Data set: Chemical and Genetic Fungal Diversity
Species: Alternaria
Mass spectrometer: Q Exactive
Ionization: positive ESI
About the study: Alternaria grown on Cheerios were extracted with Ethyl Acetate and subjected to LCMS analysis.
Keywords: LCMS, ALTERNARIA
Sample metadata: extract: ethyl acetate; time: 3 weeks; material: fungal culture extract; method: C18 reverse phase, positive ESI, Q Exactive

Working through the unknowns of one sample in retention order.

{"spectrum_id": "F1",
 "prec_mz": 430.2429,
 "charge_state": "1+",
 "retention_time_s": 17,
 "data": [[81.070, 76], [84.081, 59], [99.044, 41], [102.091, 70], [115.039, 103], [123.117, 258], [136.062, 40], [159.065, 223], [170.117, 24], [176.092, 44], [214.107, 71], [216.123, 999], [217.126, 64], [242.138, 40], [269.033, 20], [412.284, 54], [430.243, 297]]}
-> Likely COC(=O)CCC(=O)OCCN1C(C)(C)CC(OC(=O)CCC(=O)OC)CC1(C)C (C21H35NO8, [M+H]+).
Candidates for C21H35NO8 [M+H]+, with the chance of each: 77% COC(=O)CCC(=O)OCCN1C(C)(C)CC(OC(=O)CCC(=O)OC)CC1(C)C | 23% none of these
Fragment ions: m/z 430.243 precursor | m/z 242.138 C12H20NO4+ (C9H16O4 lost) | m/z 216.123 C10H18NO4+ | m/z 214.107 C10H16NO4+ | m/z 176.092 C7H14NO4+ | m/z 159.065 C7H11O4+ (piece *CCOC(=O)CCC(=O)OC) | m/z 123.117 C9H15+ | m/z 115.039 C5H7O3+ (piece *C(=O)CCC(=O)OC) | m/z 102.091 C5H12NO+ | m/z 99.044 C5H7O2+ | m/z 84.081 C5H10N+ tetrahydropyridinium (piperidine type) | m/z 81.070 C6H9+

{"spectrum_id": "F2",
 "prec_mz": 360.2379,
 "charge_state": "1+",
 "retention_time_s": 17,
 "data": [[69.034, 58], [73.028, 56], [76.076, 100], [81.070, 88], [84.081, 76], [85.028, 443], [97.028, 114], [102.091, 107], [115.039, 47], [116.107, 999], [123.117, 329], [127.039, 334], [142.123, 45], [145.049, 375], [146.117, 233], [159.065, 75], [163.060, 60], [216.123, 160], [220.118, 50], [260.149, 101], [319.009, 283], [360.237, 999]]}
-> Ion formula probably C18H34NO6+.
Fragment ions: m/z 360.237 precursor | m/z 260.149 C12H22NO5+ (C6H12O lost) | m/z 220.118 C9H18NO5+ (C9H16O lost) | m/z 216.123 C10H18NO4+ (C8H16O2 lost) | m/z 163.060 C6H11O5+ (C12H23NO lost) | m/z 159.065 C7H11O4+ | m/z 146.117 C7H16NO2+ | m/z 145.049 C6H9O4+ | m/z 142.123 C8H16NO+ | m/z 127.039 C6H7O3+ | m/z 123.117 C9H15+ | m/z 116.107 C6H14NO+ | m/z 115.039 C5H7O3+ | m/z 102.091 C5H12NO+ | m/z 97.028 C5H5O2+ | m/z 85.028 C4H5O2+ | m/z 84.081 C5H10N+ | m/z 81.070 C6H9+ | m/z 76.076 C3H10NO+ | m/z 73.028 C3H5O2+ | m/z 69.034 C4H5O+

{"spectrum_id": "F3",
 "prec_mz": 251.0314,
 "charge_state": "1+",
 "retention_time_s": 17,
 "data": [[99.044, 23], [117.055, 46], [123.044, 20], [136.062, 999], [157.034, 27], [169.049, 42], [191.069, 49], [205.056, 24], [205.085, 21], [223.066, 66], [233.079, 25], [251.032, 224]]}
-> Ion formula C10H12KO5+; adduct and structure open. This ion alone may not settle the call. Much of the strong signal is not assigned to this ion.

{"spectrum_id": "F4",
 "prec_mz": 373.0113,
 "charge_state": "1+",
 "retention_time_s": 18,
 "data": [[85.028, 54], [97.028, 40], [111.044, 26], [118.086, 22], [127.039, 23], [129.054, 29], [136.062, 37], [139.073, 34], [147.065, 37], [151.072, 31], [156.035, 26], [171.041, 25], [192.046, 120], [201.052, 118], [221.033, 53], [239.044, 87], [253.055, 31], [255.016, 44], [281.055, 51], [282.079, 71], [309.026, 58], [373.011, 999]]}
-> By mass alone: 147.065 C6H11O4+, 136.062 C5H6N5+, 129.054 C6H9O3+, 127.039 C6H7O3+, 118.086 C5H12NO2+, 111.044 C6H7O2+, 97.028 C5H5O2+, 85.028 C4H5O2+. Possible markers: 136.062 (protonated adenine). No confident formula. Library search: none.

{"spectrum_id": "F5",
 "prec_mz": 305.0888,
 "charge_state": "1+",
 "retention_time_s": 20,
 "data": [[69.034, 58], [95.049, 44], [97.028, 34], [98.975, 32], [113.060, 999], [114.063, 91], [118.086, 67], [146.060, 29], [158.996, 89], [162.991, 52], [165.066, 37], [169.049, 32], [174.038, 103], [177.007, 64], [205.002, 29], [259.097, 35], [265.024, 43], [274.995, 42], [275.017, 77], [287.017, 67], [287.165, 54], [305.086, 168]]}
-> Tentatively bendazac, O=C(O)COc1nn(Cc2ccccc2)c2ccccc12 (C16H14N2O3, [M+Na]+).
Candidates for C16H14N2O3 [M+Na]+, with the chance of each: 56% bendazac, O=C(O)COc1nn(Cc2ccccc2)c2ccccc12 | 44% none of these
Fragment ions: m/z 305.086 precursor | m/z 113.060 C6H9O2+ (C10H5N2NaO lost) | m/z 95.049 C6H7O+ | m/z 69.034 C4H5O+

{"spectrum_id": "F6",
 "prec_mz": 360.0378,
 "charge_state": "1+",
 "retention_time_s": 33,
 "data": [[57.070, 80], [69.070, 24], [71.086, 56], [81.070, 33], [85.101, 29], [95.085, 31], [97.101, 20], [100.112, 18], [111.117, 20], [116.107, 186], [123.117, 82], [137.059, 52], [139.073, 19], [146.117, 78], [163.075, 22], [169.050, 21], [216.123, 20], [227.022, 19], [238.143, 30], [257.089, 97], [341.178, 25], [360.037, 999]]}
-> By mass alone: 169.050 C8H9O4+, 146.117 C7H16NO2+, 123.117 C9H15+, 116.107 C6H14NO+, 111.117 C8H15+, 100.112 C6H14N+, 97.101 C7H13+, 95.085 C7H11+, 85.101 C6H13+, 81.070 C6H9+, 71.086 C5H11+, 69.070 C5H9+, 57.070 C4H9+. No confident formula. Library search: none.

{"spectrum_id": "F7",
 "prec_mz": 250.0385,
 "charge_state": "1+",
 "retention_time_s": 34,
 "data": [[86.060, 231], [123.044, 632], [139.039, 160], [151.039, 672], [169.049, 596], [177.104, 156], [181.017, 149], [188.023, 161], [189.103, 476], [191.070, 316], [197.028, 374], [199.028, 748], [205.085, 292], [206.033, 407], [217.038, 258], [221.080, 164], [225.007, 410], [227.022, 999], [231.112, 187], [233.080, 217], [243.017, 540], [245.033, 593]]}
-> By mass alone: 169.049 C8H9O4+, 139.039 C7H7O3+, 123.044 C7H7O2+, 86.060 C4H8NO+. No confident formula. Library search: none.

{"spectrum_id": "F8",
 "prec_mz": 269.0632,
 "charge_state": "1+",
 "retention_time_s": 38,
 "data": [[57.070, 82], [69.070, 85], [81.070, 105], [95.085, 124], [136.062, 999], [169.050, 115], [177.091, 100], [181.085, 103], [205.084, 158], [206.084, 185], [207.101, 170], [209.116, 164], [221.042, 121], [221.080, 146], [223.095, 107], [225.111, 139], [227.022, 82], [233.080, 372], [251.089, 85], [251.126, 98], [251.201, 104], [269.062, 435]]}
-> Ion formula probably C10H14NaO7+. This ion alone may not settle the call. Much of the strong signal is not assigned to this ion.

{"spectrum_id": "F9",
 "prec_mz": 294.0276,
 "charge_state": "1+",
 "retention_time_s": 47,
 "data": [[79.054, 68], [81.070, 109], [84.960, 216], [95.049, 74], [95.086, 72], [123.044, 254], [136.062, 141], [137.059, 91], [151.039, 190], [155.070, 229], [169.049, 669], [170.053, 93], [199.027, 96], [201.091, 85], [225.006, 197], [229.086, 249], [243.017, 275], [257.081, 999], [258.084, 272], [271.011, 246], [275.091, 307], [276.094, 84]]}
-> By mass alone: 169.049 C8H9O4+, 155.070 C8H11O3+, 136.062 C5H6N5+, 123.044 C7H7O2+, 95.049 C6H7O+, 81.070 C6H9+, 79.054 C6H7+. No confident formula. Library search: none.

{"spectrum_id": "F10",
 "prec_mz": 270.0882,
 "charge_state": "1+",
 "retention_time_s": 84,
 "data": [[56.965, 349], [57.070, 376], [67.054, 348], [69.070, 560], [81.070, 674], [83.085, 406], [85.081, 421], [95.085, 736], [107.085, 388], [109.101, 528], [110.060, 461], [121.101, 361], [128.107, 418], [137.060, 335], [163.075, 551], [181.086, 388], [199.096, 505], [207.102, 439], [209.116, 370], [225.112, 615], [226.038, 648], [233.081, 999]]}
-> By mass alone: 137.060 C8H9O2+, 128.107 C7H14NO+, 121.101 C9H13+, 109.101 C8H13+, 107.085 C8H11+, 95.085 C7H11+, 83.085 C6H11+, 81.070 C6H9+, 69.070 C5H9+, 67.054 C5H7+, 57.070 C4H9+. Formula candidates: C12H17NO4P+ (score 0.39, explains 82%). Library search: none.

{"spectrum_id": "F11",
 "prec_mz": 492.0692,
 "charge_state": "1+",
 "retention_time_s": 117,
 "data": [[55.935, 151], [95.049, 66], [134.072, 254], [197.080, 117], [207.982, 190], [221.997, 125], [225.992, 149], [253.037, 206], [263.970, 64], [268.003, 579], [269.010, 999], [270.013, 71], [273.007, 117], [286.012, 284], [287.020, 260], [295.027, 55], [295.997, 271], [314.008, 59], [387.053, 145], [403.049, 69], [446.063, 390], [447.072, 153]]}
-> Precursor loses CH2O2 to 446.063. By mass alone: 95.049 C6H7O+. No confident formula. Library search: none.

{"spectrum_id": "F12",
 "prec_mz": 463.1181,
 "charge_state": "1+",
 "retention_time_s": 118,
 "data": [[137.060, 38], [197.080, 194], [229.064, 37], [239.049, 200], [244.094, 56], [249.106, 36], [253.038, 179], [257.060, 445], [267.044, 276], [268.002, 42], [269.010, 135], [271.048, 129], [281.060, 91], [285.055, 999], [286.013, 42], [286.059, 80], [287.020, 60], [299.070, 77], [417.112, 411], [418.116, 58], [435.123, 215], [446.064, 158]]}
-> Precursor loses CO to 435.123, CH2O2 to 417.112. No confident formula. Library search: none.

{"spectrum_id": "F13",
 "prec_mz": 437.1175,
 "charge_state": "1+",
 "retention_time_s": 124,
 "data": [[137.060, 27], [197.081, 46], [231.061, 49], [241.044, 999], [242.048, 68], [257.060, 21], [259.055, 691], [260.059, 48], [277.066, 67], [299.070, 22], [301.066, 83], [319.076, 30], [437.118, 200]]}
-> No confident formula. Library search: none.

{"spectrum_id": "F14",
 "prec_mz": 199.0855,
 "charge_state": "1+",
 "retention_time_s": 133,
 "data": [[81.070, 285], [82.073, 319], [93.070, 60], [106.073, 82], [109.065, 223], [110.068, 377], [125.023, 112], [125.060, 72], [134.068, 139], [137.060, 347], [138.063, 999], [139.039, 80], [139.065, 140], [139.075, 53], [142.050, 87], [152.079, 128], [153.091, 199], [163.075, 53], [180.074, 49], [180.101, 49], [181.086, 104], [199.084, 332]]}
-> By mass alone: 153.091 C9H13O2+, 142.050 C6H8NO3+, 139.039 C7H7O3+, 137.060 C8H9O2+, 125.060 C7H9O2+, 125.023 C6H5O3+, 109.065 C7H9O+, 93.070 C7H9+, 81.070 C6H9+. No confident formula. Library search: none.

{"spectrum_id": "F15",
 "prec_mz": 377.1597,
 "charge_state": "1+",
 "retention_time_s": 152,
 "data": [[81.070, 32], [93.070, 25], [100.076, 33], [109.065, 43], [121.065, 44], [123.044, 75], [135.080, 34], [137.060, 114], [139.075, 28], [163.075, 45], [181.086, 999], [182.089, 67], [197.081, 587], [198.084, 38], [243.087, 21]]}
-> Ion C20H25O7+, likely [M+H]+ of C20H24O7; structure open.
Fragment ions: m/z 197.081 C10H13O4+ (C10H12O3 lost) | m/z 181.086 C10H13O3+ (C10H12O4 lost) | m/z 163.075 C10H11O2+ | m/z 137.060 C8H9O2+ | m/z 123.044 C7H7O2+ | m/z 121.065 C8H9O+ | m/z 109.065 C7H9O+

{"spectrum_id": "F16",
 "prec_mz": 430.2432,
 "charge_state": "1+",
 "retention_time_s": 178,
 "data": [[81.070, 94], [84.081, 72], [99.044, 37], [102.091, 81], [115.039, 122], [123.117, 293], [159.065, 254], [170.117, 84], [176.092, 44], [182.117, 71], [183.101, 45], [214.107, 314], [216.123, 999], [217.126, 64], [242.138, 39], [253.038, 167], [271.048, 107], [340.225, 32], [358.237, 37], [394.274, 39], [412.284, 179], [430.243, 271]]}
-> Likely COC(=O)CCC(=O)OCCN1C(C)(C)CC(OC(=O)CCC(=O)OC)CC1(C)C (C21H35NO8, [M+H]+).
Candidates for C21H35NO8 [M+H]+, with the chance of each: 73% COC(=O)CCC(=O)OCCN1C(C)(C)CC(OC(=O)CCC(=O)OC)CC1(C)C | 27% none of these
Fragment ions: m/z 430.243 precursor | m/z 216.123 C10H18NO4+ | m/z 214.107 C10H16NO4+ | m/z 183.101 C10H15O3+ | m/z 182.117 C10H16NO2+ | m/z 176.092 C7H14NO4+ | m/z 170.117 C9H16NO2+ | m/z 159.065 C7H11O4+ (piece *CCOC(=O)CCC(=O)OC) | m/z 123.117 C9H15+ | m/z 115.039 C5H7O3+ (piece *C(=O)CCC(=O)OC) | m/z 102.091 C5H12NO+ | m/z 84.081 C5H10N+ tetrahydropyridinium (piperidine type) | m/z 81.070 C6H9+

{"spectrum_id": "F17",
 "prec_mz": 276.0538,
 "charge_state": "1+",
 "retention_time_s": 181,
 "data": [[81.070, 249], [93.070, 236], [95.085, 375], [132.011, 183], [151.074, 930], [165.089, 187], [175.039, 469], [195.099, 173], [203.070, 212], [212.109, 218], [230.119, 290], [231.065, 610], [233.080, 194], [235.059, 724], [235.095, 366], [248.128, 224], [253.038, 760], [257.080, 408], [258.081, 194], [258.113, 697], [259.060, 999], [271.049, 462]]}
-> By mass alone: 95.085 C7H11+, 93.070 C7H9+, 81.070 C6H9+. No confident formula. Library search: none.

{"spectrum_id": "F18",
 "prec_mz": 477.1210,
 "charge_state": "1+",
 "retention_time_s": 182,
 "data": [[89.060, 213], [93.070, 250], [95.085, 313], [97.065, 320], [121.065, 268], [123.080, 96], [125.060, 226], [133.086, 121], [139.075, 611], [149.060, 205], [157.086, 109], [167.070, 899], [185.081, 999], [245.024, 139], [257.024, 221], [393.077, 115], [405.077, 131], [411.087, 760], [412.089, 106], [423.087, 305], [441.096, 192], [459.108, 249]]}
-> By mass alone: 167.070 C9H11O3+, 157.086 C8H13O3+, 139.075 C8H11O2+, 133.086 C6H13O3+, 125.060 C7H9O2+, 123.080 C8H11O+, 121.065 C8H9O+, 97.065 C6H9O+, 95.085 C7H11+, 93.070 C7H9+, 89.060 C4H9O2+. Possible markers: 89.060 (polyethylene glycol unit). No confident formula. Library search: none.

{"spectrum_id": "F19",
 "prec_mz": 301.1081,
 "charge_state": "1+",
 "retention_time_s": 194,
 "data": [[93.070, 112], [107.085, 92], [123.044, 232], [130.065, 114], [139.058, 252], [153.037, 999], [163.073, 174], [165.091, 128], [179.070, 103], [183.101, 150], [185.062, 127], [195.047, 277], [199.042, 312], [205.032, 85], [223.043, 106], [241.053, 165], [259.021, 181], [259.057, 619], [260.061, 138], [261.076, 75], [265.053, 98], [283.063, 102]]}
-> By mass alone: 130.065 C9H8N+, 123.044 C7H7O2+, 107.085 C8H11+, 93.070 C7H9+. No confident formula. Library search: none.

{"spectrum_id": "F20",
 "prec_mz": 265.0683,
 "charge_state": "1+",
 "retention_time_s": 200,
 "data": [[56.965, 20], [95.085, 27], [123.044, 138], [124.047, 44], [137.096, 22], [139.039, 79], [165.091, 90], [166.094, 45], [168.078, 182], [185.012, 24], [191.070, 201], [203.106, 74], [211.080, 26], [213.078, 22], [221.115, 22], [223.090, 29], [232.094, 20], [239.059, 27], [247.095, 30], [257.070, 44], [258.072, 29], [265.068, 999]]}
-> Ion formula probably C11H14NaO6+. This ion alone may not settle the call.
Fragment ions: m/z 265.068 precursor | m/z 191.070 C11H11O3+ (H3NaO3 lost) | m/z 168.078 C9H12O3+• | m/z 139.039 C7H7O3+ (C4H7NaO3 lost) | m/z 137.096 C9H13O+ (C2HNaO5 lost) | m/z 123.044 C7H7O2+ (C4H7NaO4 lost) | m/z 95.085 C7H11+ (C4H3NaO6 lost)

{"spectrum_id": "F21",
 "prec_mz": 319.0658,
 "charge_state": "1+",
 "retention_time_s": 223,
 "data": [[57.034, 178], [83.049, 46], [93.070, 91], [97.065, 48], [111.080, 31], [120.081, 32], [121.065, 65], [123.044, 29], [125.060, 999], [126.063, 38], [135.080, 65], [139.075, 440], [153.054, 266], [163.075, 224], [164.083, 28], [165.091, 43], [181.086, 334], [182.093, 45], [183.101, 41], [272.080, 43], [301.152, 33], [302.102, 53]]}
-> Formula candidates: C12H15O10+ (score 0.79, explains 82%); C9H17N2NaO7P+ (score 0.09, explains 82%). If C12H15O10+: main product ions: 163.075 C10H11O2+, 153.054 C8H9O3+, 139.075 C8H11O2+, 135.080 C9H11O+, 125.060 C7H9O2+, 121.065 C8H9O+, 97.065 C6H9O+, 93.070 C7H9+, 83.049 C5H7O+, 57.034 C3H5O+. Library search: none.

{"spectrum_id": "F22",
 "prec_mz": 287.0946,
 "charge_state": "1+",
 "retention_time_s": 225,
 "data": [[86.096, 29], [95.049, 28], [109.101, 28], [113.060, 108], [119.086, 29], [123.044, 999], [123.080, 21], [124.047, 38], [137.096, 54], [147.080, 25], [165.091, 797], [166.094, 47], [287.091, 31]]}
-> By mass alone: 165.091 C10H13O2+, 137.096 C9H13O+, 123.044 C7H7O2+, 113.060 C6H9O2+. Formula candidates: C13H19O5S+ (score 0.34, explains 76%). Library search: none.
